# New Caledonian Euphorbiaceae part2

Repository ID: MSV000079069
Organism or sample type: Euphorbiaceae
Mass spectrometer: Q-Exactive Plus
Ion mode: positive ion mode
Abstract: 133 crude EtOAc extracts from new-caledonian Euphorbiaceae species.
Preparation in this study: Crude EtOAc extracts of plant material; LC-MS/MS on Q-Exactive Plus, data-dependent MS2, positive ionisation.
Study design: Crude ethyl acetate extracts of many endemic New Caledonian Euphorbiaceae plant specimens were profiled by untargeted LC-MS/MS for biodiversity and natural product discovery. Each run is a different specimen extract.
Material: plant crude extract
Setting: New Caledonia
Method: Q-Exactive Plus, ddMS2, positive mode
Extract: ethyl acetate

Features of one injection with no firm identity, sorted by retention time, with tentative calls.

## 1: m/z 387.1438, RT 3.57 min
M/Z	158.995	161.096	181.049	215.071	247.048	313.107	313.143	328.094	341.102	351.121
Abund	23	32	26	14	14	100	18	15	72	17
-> No confident formula. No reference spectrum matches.

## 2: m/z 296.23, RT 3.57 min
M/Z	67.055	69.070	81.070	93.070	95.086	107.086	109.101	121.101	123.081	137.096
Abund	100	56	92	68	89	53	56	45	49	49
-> C18H31O3+; most likely C18H30O3 as [M+H]+. No structure assigned. What was isolated is the M+1 isotope of that ion. (p = 0.71)

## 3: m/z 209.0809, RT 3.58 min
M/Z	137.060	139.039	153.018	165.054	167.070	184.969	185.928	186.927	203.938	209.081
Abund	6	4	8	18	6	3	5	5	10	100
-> Fragments with one fitting formula: 139.039 C7H7O3+. No confident formula. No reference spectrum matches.
